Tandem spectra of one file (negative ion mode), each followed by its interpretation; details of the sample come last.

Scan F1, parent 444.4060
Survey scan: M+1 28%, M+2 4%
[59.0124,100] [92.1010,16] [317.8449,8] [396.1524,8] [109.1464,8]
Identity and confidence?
Ion formula probably C26H54NO4-. tR 2.4 min. CE 32.5.

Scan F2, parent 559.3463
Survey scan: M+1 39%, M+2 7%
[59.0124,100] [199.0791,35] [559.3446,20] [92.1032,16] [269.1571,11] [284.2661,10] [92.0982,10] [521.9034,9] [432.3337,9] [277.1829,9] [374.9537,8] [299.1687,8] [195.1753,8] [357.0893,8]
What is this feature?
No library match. No confident formula. tR 2.6 min. CE 32.5.

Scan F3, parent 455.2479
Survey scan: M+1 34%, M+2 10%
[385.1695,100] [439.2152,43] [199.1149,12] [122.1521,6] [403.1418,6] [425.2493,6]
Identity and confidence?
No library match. Tentative formulas, best first: C25H35N4O2S- (score 0.15, explains 82%). tR 3.1 min. CE 32.5.

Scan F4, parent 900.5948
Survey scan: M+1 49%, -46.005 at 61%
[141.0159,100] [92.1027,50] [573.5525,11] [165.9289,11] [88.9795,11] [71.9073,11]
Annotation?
Ion formula C48H87NO12P-; adduct and structure open. This ion alone may not settle the call. Some main peaks are unassigned, so the spectrum may be mixed. tR 3.4 min. CE 32.5.

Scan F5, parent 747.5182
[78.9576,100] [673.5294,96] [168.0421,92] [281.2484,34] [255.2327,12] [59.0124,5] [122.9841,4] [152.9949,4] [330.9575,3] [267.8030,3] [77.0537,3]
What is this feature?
Ion formula C40H76O10P-; adduct and structure open. The spectrum may be mixed. tR 3.2 min. CE 32.5.

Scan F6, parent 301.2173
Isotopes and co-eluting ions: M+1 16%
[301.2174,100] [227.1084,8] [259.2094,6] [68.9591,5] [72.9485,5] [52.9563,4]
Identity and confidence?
Ion formula probably C20H29O2-. tR 2.6 min. CE 32.5.

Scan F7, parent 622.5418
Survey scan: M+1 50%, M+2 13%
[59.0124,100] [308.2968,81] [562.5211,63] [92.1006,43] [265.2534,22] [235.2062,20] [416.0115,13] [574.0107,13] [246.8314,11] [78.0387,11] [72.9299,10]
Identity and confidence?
Ion formula probably C38H72NO5-. This scan alone may not settle the call. tR 3.5 min. CE 32.5.

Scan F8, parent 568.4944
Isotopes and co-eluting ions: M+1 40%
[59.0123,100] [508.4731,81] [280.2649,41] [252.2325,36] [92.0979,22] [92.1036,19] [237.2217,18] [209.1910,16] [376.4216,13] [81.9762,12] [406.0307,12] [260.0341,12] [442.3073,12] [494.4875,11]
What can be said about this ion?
Ion formula C34H66NO5-; adduct and structure open. tR 3.3 min. CE 32.5.

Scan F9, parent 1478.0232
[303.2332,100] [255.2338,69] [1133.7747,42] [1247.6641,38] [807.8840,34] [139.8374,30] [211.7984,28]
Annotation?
Ion formula C82H147N2O16P2-; adduct and structure open. This ion alone may not settle the call. tR 3.4 min. CE 32.5.

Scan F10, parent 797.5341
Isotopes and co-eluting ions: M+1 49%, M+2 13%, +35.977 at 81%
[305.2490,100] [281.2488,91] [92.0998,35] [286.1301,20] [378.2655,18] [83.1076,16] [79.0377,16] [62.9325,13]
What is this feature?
Ion formula probably C44H78O10P-. tR 3.1 min. CE 32.5.

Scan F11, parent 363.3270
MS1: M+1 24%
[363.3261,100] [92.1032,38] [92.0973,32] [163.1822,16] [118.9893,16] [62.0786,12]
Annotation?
Ion formula probably C24H43O2-. Possibly formed in the source. Some main peaks are unassigned, so the spectrum may be mixed. tR 3.2 min. CE 32.5.

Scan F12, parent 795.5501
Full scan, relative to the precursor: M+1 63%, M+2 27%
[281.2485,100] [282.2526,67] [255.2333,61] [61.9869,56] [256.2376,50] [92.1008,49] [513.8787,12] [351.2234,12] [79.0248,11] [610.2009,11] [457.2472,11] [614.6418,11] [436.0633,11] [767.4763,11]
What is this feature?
Ion formula probably C42H82ClNO8P-. The selected precursor is its M+1 isotope peak. tR 3.4 min. CE 32.5.

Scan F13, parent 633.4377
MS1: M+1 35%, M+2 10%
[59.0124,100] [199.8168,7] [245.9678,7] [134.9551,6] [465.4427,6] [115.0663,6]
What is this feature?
Ion formula probably C37H61O8-. tR 3.0 min. CE 32.5.

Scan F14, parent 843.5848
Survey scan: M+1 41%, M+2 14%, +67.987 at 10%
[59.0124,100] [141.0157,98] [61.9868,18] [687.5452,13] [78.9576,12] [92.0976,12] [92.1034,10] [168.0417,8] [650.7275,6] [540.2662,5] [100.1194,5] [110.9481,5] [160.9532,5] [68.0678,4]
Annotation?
Ion formula probably C43H85N2NaO10P-. This ion alone may not settle the call. tR 3.3 min. CE 32.5.

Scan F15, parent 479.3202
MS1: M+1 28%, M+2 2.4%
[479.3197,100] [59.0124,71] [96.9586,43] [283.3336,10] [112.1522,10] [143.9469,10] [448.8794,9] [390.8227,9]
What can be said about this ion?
Ion formula probably C28H47O4S-. tR 2.8 min. CE 32.5.

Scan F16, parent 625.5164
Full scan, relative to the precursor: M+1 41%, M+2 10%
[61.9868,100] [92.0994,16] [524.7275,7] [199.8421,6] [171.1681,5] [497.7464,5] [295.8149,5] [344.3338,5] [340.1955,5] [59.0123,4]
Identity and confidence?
Reads as inorganic or metal-containing ion. tR 3.5 min. CE 32.5.

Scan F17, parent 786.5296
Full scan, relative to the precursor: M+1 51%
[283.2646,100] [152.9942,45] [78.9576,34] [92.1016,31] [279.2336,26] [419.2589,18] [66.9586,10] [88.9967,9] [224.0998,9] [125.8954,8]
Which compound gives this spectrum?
Ion formula C42H77NO10P-; adduct and structure open. This scan alone may not settle the call. tR 3.2 min. CE 32.5.

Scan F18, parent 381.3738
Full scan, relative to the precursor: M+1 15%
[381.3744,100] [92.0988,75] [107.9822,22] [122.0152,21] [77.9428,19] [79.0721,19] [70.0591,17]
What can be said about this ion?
Ion formula probably C25H49O2-. Some main peaks are unassigned, so the spectrum may be mixed. tR 3.5 min. CE 32.5.

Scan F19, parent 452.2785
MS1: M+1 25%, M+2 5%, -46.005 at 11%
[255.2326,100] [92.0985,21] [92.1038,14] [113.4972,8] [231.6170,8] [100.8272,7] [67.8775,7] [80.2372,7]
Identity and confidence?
Ion formula probably C21H43NO7P-. tR 2.4 min. CE 32.5.
Peak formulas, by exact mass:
- 255.2326 C16H31O2-

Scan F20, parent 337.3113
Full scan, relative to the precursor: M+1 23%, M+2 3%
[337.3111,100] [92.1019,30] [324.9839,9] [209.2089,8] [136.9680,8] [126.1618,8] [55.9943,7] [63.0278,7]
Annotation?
Ion formula probably C22H41O2-. tR 3.1 min. CE 32.5.

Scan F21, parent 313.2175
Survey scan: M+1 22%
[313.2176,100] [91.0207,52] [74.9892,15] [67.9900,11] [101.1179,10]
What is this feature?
Ion formula probably C21H29O2-. tR 2.5 min. CE 32.5.

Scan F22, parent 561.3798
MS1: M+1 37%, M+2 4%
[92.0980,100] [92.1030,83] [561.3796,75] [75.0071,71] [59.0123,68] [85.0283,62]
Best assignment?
Ion formula probably C33H53O7-. This scan alone may not settle the call. Some main peaks are unassigned, so the spectrum may be mixed. tR 2.6 min. CE 32.5.

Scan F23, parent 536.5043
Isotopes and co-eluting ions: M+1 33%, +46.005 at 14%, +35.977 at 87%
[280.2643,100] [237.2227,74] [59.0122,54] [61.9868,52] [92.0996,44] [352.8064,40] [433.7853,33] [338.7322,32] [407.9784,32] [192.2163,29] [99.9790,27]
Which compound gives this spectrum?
Ion formula C34H66NO3-; adduct and structure open. Some main peaks are unassigned, so the spectrum may be mixed. tR 3.5 min. CE 32.5.

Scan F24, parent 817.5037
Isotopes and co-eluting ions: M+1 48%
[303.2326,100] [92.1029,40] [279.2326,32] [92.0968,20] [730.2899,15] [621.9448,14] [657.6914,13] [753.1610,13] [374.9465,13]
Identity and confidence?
Ion C46H74O10P-, likely [M-H]- of C46H75O10P; structure open. Likely class: Glycerophospholipids. tR 3.0 min. CE 32.5.
Peak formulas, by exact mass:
- 303.2326 C20H31O2-
- 279.2326 C18H31O2-

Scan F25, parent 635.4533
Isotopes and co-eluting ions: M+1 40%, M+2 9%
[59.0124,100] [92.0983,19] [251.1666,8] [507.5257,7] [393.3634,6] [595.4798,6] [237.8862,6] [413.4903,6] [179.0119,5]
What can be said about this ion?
Ion formula probably C37H63O8-. tR 3.1 min. CE 32.5.

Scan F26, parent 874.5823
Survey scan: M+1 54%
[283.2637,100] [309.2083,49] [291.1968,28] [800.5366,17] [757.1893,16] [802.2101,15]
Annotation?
Ion C46H85NO12P-, likely [M+CH3COO]- of C44H82NO10P; structure open. This scan alone may not settle the call. tR 3.0 min. CE 32.5.
Peak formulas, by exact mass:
- 309.2083 C21H27NO-•
- 283.2637 C18H35O2-

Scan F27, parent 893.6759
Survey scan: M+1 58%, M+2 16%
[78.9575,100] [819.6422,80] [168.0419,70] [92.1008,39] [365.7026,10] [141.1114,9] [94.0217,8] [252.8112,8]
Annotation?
Ion formula probably C49H95N2NaO8P-. This ion alone may not settle the call. tR 3.5 min. CE 32.5.

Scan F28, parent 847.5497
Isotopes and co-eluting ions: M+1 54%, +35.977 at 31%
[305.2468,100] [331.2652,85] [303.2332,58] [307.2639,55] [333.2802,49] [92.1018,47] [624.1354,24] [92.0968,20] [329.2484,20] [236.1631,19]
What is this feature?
Ion C48H80O10P-, likely [M-H]- of C48H81O10P; structure open. tR 3.2 min. CE 32.5.

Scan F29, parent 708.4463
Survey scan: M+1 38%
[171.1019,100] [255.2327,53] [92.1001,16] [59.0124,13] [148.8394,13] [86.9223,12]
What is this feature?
Probably PC 25:1;O, C33H64NO9P, as [M+CH3COO]-. tR 2.6 min. CE 32.5.
Peak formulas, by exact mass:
- 255.2327 C16H31O2-
- 171.1019 C9H15O3-

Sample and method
Species: Homo sapiens
Acquired on: Thermo Q Exactive Orbitrap
Preparation in this study: 10 million reticulocytes extracted in cold MeOH:MeCN:H2O (5:3:2); UHPLC-MS on Thermo Q Exactive, positive and negative polarity, metabolomics and lipidomics; LipidSearch for lipids.
Extract: MeOH:MeCN:H2O (5:3:2)
Material: cultured CD34+-derived reticulocytes
Method: lipidomics, negative mode
Project: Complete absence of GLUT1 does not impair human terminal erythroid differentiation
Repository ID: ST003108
